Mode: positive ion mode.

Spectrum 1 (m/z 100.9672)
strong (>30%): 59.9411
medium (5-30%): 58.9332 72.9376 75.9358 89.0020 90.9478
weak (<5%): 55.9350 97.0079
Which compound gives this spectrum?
Reads as inorganic or metal-containing ion. Elutes at 0.3 min.

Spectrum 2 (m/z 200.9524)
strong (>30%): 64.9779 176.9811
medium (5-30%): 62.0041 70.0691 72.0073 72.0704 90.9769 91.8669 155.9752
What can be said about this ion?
Reads as inorganic or metal-containing ion. Elutes at 0.3 min.

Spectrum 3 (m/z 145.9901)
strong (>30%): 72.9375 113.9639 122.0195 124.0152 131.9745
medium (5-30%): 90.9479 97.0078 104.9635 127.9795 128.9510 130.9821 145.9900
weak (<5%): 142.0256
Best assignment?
Reads as inorganic or metal-containing ion. Elutes at 0.3 min.

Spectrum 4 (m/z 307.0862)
strong (>30%): 124.0871 [C6H10N3+ from *Nc1nc(C)cc(C)n1] 204.0449 [C6H10N3O3S+] 307.0864 [C13H15N4O3S+ precursor]
medium (5-30%): 63.0648 123.0789 [C6H9N3+•] 136.0392 [C7H6NO2+] 148.0517 184.0067 [C7H6NO3S+ from *S(=O)(=O)c1ccc(NC=O)cc1] 241.1084 [C13H13N4O+] 269.9020
Annotation?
[M+H]+ of C13H14N4O3S, probably Cc1cc(C)nc(NS(=O)(=O)c2ccc(NC=O)cc2)n1. Class: Benzene and substituted derivatives. Elutes at 2.4 min.
Possible structures for C13H14N4O3S [M+H]+ (probability): Cc1cc(C)nc(NS(=O)(=O)c2ccc(NC=O)cc2)n1 0.71 | not listed 0.29

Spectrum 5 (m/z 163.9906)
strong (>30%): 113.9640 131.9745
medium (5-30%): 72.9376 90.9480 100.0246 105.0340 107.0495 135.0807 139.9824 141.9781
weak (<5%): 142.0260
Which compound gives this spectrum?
Reads as inorganic or metal-containing ion. Elutes at 4.4 min.

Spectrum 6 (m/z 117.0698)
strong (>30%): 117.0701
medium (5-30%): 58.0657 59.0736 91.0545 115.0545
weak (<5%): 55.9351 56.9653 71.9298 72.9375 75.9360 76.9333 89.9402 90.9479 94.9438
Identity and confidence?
Composition C9H9+; not identified further. May be an in-source fragment. Elutes at 4.4 min.

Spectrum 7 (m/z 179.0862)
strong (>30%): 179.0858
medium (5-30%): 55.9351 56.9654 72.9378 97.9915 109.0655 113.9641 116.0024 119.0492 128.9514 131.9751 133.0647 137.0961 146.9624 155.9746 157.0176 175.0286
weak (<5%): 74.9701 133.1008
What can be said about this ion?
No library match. No formula scored well. Elutes at 4.4 min.

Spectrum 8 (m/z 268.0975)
strong (>30%): 268.0975 [C16H14NO3+ precursor]
medium (5-30%): 184.1133 212.1075 [C14H14NO+]
weak (<5%): 171.9637
What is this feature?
Ion formula probably C16H14NO3+. Elutes at 4.9 min.
Possible structures for C16H15NO4 [M+H-H2O]+ (probability): Coumarin 343, O=C(O)c1cc2cc3c4c(c2oc1=O)CCCN4CCC3 0.30 | not listed 0.70

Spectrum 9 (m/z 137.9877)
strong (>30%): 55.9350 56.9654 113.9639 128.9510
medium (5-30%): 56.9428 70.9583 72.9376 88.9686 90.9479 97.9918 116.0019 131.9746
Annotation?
Reads as inorganic or metal-containing ion. Elutes at 5.4 min.

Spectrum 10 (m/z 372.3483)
strong (>30%): 283.2636 [C18H35O2+]
medium (5-30%): 68.0220 90.9777 128.1144 248.2291 254.2875 284.2693 372.3481 [C22H46NO3+ precursor]
Best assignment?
Ion formula probably C22H46NO3+. Elutes at 6.8 min.

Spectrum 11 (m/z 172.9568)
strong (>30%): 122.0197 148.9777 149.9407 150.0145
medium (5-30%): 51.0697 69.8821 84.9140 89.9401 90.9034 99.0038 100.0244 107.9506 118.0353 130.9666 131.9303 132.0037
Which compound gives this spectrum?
Reads as inorganic or metal-containing ion. Elutes at 6.8 min.

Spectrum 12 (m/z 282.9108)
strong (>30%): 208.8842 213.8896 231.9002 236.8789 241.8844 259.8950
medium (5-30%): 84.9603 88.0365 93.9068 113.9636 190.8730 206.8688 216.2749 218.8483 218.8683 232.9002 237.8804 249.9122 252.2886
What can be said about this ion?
Reads as inorganic or metal-containing ion. Elutes at 12.0 min.

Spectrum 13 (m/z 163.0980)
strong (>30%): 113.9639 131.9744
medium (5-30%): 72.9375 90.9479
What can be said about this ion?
Ion formula probably C8H11N4+. The call may need more than this one scan. Much of the strong signal is not assigned to this ion. Elutes at 12.0 min.

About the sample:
Sample origin: Pseudomonas psychrophila
Mass spectrometer: Q Exactive
Preparation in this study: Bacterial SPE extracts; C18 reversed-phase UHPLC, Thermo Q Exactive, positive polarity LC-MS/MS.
Run type: standard
Material: standard mix
Method: C18 RP, positive, Q Exactive
Study: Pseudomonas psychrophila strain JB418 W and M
